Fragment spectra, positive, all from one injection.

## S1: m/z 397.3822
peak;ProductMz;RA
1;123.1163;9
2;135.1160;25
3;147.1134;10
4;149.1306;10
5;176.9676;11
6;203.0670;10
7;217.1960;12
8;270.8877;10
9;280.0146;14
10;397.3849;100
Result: Best ion formula, uncertain: C29H49+. This scan alone may not settle the call. RT = 11.2 min

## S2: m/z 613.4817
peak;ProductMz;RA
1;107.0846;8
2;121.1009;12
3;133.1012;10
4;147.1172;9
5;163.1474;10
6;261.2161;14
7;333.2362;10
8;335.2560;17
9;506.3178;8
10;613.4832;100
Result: Best ion formula, uncertain: C39H65O5+. RT = 11.2 min.
Peaks:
m/z 107.0846 C8H11+
m/z 121.1009 C9H13+
m/z 133.1012 C10H13+
m/z 147.1172 C11H15+
m/z 163.1474 C12H19+
m/z 335.2560 C21H35O3+
m/z 613.4832 C39H65O5+ (precursor)

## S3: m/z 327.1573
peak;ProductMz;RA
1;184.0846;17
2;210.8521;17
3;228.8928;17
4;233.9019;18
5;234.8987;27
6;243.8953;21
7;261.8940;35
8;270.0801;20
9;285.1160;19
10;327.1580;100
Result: Best ion formula, uncertain: C20H23O4+. This scan alone may not settle the call. Much of the strong signal is not assigned to this ion. RT = 11.3 min

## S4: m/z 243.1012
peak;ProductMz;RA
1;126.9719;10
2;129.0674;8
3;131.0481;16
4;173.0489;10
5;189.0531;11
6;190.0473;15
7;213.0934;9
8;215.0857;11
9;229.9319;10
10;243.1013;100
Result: Composition C15H15O3+; not identified further. This scan alone may not settle the call. RT = 11.3 min

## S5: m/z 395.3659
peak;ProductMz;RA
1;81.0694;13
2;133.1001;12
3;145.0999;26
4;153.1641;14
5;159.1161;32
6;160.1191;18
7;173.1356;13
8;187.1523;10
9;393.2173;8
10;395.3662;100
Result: Best ion formula, uncertain: C29H47+. This scan alone may not settle the call. RT = 11.3 min

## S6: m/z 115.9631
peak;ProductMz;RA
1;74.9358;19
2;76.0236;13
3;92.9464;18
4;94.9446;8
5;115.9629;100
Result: Reads as inorganic or metal-containing ion. This scan alone may not settle the call. RT = 11.4 min

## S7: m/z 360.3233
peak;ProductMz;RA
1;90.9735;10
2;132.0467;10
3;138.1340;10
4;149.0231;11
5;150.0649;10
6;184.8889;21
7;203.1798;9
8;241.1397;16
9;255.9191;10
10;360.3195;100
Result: Composition C22H43NNaO+; not identified further. This ion alone may not settle the call. RT = 11.4 min

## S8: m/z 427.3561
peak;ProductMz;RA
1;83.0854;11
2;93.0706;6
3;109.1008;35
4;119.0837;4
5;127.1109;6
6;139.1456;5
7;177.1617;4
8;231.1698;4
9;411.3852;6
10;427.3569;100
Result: Best ion formula, uncertain: C29H47O2+. RT = 11.4 min.
Ranked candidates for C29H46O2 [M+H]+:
CC(C)C(=O)CCC(C)C1CCC2(C)C3=C(CCC12C)C1(C)CCC(=O)C(C)C1CC3 0.20
CC(O)C(C)C(C)C=CC(C)C1CCC2C3=CCC4CC(=O)CCC4(C)C3CCC21C 0.08
CC(C)=CCCC(C)C1CCC2(C)C3=C(CCC12C)C1(C)CCC(O)C(C=O)C1CC3 0.05
none of these 0.67
Peaks:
m/z 83.0854 C6H11+
m/z 93.0706 C7H9+
m/z 109.1008 C8H13+
m/z 119.0837 C9H11+
m/z 127.1109 C8H15O+
m/z 177.1617 C13H21+
m/z 427.3569 C29H47O2+ (precursor)

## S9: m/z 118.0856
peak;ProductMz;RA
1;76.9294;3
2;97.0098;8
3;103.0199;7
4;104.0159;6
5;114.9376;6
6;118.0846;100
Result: Composition C5H12NO2+; not identified further. This scan alone may not settle the call. RT = 11.5 min

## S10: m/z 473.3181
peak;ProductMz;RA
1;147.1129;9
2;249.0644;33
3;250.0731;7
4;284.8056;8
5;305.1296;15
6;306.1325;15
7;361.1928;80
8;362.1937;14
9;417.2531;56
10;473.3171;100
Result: Ion C29H46O3P+, likely [M+H]+ of C29H45O3P; structure open. Likely class: Benzene and substituted derivatives. RT = 11.5 min.
Ranked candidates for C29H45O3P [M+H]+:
CC(C)(C)c1ccc(OP(C)(=O)Oc2ccc(C(C)(C)C)cc2C(C)(C)C)c(C(C)(C)C)c1 0.25
bis(2,4-ditert-butylphenyl) methyl phosphite, COP(Oc1ccc(C(C)(C)C)cc1C(C)(C)C)Oc1ccc(C(C)(C)C)cc1C(C)(C)C 0.14
Cc1cc(C(C)(C)C)c(OP(O)Oc2ccc(C(C)(C)C)cc2C(C)(C)C)c(C(C)(C)C)c1 0.11
none of these 0.50
Peaks:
m/z 249.0644 C13H14O3P+
m/z 305.1296 C17H22O3P+
m/z 361.1928 C21H30O3P+
m/z 417.2531 C25H38O3P+
m/z 473.3171 C29H46O3P+ (precursor)

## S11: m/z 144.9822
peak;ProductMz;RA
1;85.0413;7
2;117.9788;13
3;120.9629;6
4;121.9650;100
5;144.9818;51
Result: Reads as inorganic or metal-containing ion. RT = 11.5 min

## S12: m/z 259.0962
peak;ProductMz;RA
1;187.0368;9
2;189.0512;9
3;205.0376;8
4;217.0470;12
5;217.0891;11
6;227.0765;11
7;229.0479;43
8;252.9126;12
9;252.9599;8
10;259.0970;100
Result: Ion C15H15O4+, likely [M+H]+ of C15H14O4; structure open. RT = 11.5 min

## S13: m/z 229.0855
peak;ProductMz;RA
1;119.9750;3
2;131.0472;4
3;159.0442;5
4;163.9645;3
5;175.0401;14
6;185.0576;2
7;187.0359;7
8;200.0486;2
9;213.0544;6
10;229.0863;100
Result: Ion C14H13O3+, likely [M+H]+ of C14H12O3; structure open. RT = 11.6 min

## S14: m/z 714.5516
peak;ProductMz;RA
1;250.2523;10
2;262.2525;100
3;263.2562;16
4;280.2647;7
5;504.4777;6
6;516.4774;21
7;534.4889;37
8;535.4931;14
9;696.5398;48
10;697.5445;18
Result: A weak lead: HexCer 34:2;O3, C40H75NO9, [M+H]+. RT = 11.6 min.
Peaks:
m/z 250.2523 C17H32N+
m/z 262.2525 C18H32N+
m/z 280.2647 C18H34NO+
m/z 504.4777 C33H62NO2+
m/z 516.4774 C34H62NO2+
m/z 534.4889 C34H64NO3+
m/z 696.5398 C40H74NO8+

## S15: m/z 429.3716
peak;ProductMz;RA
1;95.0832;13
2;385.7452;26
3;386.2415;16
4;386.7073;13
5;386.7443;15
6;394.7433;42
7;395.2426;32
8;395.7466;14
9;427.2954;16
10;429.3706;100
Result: Best ion formula, uncertain: C29H49O2+. This scan alone may not settle the call. Much of the strong signal is not assigned to this ion. RT = 11.6 min

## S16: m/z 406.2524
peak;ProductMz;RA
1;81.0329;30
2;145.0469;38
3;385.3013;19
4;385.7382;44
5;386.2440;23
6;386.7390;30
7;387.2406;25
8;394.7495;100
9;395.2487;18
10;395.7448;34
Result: Losses from the precursor: HF to 386.2440. RT = 11.7 min

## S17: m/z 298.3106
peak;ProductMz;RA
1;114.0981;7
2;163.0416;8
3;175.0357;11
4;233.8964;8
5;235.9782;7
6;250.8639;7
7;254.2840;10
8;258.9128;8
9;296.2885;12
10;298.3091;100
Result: Best ion formula, uncertain: C19H40NO+. This scan alone may not settle the call. RT = 11.7 min

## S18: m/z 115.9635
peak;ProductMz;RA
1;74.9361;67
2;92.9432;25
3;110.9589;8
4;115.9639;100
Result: Reads as inorganic or metal-containing ion. RT = 11.8 min

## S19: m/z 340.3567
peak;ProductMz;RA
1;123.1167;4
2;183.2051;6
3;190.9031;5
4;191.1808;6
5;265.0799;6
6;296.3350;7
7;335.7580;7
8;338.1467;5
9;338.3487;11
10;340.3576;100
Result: Best ion formula, uncertain: C22H46NO+. This scan alone may not settle the call. RT = 11.8 min

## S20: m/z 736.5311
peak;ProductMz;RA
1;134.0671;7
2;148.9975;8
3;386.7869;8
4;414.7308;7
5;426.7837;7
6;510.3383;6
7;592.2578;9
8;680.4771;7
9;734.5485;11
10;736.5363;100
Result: Best ion formula, uncertain: C40H75NNaO9+. This ion alone may not settle the call. RT = 11.8 min

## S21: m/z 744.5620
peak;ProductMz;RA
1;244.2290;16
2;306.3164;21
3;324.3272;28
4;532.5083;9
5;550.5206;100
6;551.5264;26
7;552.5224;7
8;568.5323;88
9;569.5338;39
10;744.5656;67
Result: Ion C41H78NO10+, likely [M+H]+ of C41H77NO10; structure open. Likely class: Sphingolipids. RT = 11.8 min.
Ranked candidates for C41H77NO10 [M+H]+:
CCCCCCCCCCCCC(O)C(=O)NC(COC1OC(C(=O)O)C(O)C(O)C1O)C(O)CCCCCCCCCC1CC1CCCCCC 0.30
CCCCCCCCCCCCC(O)C(=O)NC(COC1OC(C(=O)O)C(O)C(O)C1O)C(O)CCCCCCCCCC1(CCCCCC)CC1 0.04
none of these 0.66
Peaks:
m/z 306.3164 C21H40N+
m/z 324.3272 C21H42NO+
m/z 532.5083 C35H66NO2+
m/z 550.5206 C35H68NO3+
m/z 568.5323 C35H70NO4+
m/z 744.5656 C41H78NO10+ (precursor)

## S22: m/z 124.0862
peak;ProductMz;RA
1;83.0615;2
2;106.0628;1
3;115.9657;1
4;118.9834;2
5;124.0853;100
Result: Composition C6H10N3+; not identified further. This scan alone may not settle the call. RT = 11.9 min

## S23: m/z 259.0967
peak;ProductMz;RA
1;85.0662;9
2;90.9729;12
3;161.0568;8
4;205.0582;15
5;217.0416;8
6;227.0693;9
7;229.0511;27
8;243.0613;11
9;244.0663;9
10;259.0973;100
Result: Best ion formula, uncertain: C15H15O4+. RT = 12.0 min

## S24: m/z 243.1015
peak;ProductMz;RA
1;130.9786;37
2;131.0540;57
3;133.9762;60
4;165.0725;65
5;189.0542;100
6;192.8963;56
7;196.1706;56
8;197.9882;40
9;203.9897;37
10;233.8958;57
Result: Best ion formula, uncertain: C15H15O3+. RT = 12.0 min

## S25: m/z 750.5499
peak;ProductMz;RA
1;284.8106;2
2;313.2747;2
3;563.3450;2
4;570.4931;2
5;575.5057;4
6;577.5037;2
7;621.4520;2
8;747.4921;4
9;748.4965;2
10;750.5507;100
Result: Best ion formula, uncertain: C41H77NNaO9+. This ion alone may not settle the call. RT = 12.0 min

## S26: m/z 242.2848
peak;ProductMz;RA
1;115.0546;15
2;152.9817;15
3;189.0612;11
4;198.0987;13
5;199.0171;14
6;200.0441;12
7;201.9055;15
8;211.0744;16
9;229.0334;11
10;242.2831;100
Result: Best ion formula, uncertain: C16H36N+. This scan alone may not settle the call. RT = 12.0 min

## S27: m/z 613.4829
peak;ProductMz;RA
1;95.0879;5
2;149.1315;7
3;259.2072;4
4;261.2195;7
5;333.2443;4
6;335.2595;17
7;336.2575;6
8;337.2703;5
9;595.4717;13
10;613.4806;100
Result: Ion C39H65O5+, likely [M+H]+ of C39H64O5; structure open. RT = 12.1 min.
Peaks:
m/z 149.1315 C11H17+
m/z 259.2072 C18H27O+
m/z 261.2195 C18H29O+
m/z 333.2443 C21H33O3+
m/z 335.2595 C21H35O3+
m/z 337.2703 C21H37O3+
m/z 595.4717 C39H63O4+
m/z 613.4806 C39H65O5+ (precursor)

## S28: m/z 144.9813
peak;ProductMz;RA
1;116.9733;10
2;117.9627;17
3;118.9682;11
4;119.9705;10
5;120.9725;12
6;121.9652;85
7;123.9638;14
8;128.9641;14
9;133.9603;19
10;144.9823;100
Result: Best ion formula, uncertain: C2H7ClO3P+. This scan alone may not settle the call. Much of the strong signal is not assigned to this ion. RT = 12.1 min

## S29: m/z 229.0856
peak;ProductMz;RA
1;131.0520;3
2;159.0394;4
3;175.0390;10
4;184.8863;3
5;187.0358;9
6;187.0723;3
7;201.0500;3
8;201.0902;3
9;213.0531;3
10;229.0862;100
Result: Composition C14H13O3+; not identified further. RT = 12.1 min

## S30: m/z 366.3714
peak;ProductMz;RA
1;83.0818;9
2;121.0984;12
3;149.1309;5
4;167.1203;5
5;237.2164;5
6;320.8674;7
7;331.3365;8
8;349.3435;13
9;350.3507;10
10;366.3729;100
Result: Best ion formula, uncertain: C24H48NO+. This scan alone may not settle the call. RT = 12.2 min

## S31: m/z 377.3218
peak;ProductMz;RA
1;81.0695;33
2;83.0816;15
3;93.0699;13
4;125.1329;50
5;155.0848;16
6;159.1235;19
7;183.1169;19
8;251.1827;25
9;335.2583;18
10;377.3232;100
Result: Fragments with one fitting formula: 125.1329 C9H17+, 93.0699 C7H9+, 81.0695 C6H9+. RT = 12.3 min

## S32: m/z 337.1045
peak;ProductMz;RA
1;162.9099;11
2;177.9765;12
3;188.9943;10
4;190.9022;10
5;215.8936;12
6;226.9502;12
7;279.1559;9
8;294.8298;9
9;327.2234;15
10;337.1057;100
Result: Best ion formula, uncertain: C18H18NaO5+. This scan alone may not settle the call. RT = 12.3 min

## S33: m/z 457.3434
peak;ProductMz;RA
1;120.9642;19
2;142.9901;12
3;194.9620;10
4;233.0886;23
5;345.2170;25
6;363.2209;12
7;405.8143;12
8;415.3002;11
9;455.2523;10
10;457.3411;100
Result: Tentatively Tris(2-ethylhexyl)phosphate, CCCCC(CC)COP(=O)(OCC(CC)CCCC)OCC(CC)CCCC (C24H51O4P, [M+Na]+). RT = 12.3 min

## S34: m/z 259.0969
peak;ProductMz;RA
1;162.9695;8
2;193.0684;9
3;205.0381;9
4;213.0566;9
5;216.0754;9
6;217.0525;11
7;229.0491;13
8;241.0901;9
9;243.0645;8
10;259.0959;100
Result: Best ion formula, uncertain: C15H15O4+. RT = 12.4 min

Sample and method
Sample origin: Citrus sinensis
Instrument: maXis 4G
Preparation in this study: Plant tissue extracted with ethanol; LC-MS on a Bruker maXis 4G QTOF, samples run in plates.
Material: Roots
Genotype: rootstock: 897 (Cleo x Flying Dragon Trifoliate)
Hlb disease rating: 3
Health: Non-Survivor
Strain: Ruby Red
Dataset: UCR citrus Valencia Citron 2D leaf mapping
